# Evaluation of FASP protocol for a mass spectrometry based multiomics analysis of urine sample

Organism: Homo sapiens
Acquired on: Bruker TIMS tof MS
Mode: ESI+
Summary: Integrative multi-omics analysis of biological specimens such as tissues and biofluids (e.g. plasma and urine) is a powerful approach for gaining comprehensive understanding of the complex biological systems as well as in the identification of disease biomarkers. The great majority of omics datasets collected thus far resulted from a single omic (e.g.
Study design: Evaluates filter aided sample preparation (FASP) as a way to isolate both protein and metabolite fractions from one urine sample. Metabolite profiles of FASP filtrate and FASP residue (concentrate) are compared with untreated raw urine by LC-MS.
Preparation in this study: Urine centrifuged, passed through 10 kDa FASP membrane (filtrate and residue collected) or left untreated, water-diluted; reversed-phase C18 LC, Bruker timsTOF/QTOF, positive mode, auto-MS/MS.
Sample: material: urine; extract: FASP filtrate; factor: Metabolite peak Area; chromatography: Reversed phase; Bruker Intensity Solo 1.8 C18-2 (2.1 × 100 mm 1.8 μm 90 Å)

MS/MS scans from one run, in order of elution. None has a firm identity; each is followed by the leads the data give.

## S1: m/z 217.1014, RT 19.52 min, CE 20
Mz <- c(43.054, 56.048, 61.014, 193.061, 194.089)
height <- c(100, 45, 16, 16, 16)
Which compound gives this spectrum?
By mass alone: 56.048 C3H6N+, 43.054 C3H7+. Tentative formulas, best first: C9H17N2O2S+ (score 0.17, explains 72%).

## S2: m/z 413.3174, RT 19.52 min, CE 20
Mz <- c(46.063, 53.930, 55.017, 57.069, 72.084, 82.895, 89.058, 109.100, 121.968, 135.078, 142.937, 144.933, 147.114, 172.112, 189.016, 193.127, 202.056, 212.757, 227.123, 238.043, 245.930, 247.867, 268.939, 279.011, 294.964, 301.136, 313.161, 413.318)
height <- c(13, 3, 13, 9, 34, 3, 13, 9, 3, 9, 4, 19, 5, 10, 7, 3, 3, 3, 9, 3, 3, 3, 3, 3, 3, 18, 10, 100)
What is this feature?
By mass alone: 89.058 C4H9O2+, 57.069 C4H9+, 55.017 C3H3O+, 46.063 C2H8N+. The spectrum may be mixed.

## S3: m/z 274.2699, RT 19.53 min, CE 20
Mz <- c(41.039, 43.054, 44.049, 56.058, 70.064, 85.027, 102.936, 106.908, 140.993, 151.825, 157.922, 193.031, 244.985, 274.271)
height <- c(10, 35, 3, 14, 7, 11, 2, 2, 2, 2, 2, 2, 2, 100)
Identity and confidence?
Ion formula C16H36NO2+; adduct and structure open. This scan alone may not settle the call.
Peak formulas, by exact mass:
- m/z 274.271 C16H36NO2+ precursor
- m/z 43.054 C3H7+
- m/z 41.039 C3H5+

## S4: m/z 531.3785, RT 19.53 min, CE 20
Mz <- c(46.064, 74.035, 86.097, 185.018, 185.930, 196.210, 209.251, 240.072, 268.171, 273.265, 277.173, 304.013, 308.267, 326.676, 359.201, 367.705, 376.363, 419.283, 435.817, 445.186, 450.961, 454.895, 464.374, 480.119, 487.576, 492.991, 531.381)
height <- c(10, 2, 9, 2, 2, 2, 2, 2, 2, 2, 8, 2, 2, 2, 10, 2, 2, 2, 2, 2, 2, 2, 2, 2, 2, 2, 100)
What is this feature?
By mass alone: 86.097 C5H12N+, 46.064 C2H8N+.

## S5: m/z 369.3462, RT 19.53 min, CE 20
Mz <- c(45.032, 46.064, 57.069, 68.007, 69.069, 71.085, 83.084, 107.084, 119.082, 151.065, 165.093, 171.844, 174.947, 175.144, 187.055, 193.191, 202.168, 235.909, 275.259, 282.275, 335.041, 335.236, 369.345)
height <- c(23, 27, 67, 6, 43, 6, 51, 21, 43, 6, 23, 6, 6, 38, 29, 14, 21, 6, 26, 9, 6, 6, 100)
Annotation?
Tentative formulas, best first: C22H45N2O2+ (score 0.52, explains 77%). If right, neutral C22H44N2O2, [M+H]+. If C22H45N2O2+: peaks explained: 282.275 C18H36NO+, 175.144 C8H19N2O2+, 119.082 C4H11N2O2+, 107.084 C8H11+, 83.084 C6H11+, 71.085 C5H11+, 69.069 C5H9+, 57.069 C4H9+, 46.064 C2H8N+, 45.032 C2H5O+.

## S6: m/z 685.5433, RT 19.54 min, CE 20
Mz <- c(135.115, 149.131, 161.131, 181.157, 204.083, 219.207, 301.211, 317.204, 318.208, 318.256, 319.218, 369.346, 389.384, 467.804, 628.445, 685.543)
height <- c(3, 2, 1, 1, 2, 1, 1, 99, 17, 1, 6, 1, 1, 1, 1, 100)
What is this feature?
Likely formula C45H74O3 ([M+Na]+, ion C45H74NaO3+). Class: Steroids and steroid derivatives.
Peak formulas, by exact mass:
- m/z 685.543 C45H74NaO3+ precursor
- m/z 317.204 C18H30NaO3+

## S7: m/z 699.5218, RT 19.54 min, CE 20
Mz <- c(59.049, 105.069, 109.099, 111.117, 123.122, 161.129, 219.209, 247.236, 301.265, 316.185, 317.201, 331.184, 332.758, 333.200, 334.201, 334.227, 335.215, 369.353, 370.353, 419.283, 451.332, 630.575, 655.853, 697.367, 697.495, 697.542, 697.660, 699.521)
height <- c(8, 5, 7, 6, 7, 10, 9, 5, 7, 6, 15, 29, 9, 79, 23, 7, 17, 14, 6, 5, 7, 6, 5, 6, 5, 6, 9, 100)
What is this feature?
By mass alone: 111.117 C8H15+, 59.049 C3H7O+.

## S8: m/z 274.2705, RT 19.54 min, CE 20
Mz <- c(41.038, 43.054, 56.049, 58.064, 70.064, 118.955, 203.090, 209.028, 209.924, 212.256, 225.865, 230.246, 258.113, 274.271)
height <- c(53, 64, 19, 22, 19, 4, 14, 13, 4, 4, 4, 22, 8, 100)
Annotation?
Ion formula C16H36NO2+; adduct and structure open. This scan alone may not settle the call.
Peak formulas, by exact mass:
- m/z 274.271 C16H36NO2+ precursor
- m/z 230.246 C14H32NO+ loss of C2H4O
- m/z 43.054 C3H7+
- m/z 41.038 C3H5+

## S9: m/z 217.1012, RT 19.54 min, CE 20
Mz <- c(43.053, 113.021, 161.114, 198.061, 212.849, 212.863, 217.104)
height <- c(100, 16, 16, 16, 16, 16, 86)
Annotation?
By mass alone: 43.053 C3H7+. Tentative formulas, best first: C17H13+ (score 0.24, explains 34%).

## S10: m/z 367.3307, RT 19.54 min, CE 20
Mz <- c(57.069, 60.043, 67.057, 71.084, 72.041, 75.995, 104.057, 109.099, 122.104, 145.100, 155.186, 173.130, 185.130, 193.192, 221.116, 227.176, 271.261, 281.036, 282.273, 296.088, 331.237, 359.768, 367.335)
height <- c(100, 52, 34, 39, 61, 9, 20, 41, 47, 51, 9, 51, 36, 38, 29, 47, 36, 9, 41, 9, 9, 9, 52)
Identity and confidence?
By mass alone: 71.084 C5H11+, 60.043 C2H6NO+, 57.069 C4H9+.

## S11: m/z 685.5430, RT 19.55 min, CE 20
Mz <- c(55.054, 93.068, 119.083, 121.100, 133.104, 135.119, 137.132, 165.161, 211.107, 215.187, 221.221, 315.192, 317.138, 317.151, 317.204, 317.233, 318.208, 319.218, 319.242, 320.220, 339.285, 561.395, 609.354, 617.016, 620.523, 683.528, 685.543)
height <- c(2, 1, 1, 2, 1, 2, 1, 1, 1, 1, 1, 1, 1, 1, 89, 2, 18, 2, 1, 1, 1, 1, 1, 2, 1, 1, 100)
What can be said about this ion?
Likely formula C45H74O3 ([M+Na]+, ion C45H74NaO3+). Class: Steroids and steroid derivatives.
Peak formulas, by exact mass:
- m/z 685.543 C45H74NaO3+ precursor
- m/z 317.204 C18H30NaO3+

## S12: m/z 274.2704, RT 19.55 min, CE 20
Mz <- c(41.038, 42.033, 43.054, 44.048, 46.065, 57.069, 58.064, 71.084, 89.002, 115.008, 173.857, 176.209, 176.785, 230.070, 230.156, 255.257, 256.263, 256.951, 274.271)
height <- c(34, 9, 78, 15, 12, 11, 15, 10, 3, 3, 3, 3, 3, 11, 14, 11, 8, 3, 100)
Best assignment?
Ion formula C16H36NO2+; adduct and structure open. This scan alone may not settle the call.
Peak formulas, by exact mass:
- m/z 274.271 C16H36NO2+ precursor
- m/z 256.263 C16H34NO+ loss of H2O
- m/z 71.084 C5H11+
- m/z 57.069 C4H9+
- m/z 43.054 C3H7+
- m/z 41.038 C3H5+

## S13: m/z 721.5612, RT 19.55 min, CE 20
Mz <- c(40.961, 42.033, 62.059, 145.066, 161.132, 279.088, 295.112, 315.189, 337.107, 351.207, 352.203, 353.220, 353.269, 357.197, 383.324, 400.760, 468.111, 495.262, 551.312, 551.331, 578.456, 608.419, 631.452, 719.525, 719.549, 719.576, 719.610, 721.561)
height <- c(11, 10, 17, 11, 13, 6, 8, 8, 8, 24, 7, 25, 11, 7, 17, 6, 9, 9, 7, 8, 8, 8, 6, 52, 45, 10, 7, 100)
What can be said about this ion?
By mass alone: 62.059 C2H8NO+, 42.033 C2H4N+.

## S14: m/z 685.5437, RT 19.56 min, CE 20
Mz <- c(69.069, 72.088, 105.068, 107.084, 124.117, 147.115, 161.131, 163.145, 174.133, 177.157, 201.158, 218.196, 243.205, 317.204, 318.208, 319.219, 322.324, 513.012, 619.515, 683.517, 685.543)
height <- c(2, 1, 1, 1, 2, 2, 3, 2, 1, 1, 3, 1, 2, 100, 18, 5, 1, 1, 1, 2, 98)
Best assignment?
Likely formula C45H74O3 ([M+Na]+, ion C45H74NaO3+). Class: Steroids and steroid derivatives.
Peak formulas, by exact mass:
- m/z 685.543 C45H74NaO3+ precursor
- m/z 319.219 C18H32NaO3+
- m/z 317.204 C18H30NaO3+

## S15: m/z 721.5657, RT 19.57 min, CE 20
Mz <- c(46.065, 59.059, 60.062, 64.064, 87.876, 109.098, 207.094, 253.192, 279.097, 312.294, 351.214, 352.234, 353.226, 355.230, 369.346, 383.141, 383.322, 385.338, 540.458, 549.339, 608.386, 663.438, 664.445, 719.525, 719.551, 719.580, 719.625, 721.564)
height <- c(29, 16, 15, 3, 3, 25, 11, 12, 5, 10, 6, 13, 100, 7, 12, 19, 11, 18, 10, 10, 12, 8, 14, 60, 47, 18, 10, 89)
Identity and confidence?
By mass alone: 59.059 C2H7N2+, 46.065 C2H8N+.

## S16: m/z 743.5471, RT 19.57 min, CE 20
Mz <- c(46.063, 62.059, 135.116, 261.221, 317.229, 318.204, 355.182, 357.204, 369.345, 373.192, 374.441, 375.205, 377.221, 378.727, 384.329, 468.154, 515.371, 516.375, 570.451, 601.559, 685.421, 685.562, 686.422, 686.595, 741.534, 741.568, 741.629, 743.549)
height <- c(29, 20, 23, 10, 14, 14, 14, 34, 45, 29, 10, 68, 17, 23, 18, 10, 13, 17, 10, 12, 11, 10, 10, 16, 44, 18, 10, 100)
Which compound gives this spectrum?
By mass alone: 62.059 C2H8NO+, 46.063 C2H8N+.

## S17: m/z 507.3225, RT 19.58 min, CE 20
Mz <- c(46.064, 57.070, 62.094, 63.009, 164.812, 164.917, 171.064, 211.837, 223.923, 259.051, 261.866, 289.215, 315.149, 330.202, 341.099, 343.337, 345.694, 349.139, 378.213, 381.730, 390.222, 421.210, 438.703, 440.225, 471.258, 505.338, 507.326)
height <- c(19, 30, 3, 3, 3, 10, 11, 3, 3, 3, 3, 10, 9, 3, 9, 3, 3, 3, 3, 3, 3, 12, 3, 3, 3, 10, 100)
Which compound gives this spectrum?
By mass alone: 57.070 C4H9+, 46.064 C2H8N+.

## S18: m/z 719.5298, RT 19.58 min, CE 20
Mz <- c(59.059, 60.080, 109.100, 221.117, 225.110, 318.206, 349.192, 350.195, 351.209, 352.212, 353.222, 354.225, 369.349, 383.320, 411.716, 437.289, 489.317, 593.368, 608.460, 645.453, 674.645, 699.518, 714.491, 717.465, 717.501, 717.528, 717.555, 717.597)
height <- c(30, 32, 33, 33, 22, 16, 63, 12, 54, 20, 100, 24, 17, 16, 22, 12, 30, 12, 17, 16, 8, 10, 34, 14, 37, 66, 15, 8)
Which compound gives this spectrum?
By mass alone: 60.080 C3H10N+, 59.059 C2H7N2+.

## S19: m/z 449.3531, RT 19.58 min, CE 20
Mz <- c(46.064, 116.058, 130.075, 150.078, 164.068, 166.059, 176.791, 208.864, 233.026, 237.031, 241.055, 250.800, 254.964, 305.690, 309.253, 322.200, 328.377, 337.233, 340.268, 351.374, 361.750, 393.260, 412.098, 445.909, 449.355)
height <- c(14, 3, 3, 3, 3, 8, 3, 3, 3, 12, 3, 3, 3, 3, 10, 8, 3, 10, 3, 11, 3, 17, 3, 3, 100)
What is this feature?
Precursor loses H3PO4 to 351.374. By mass alone: 46.064 C2H8N+.
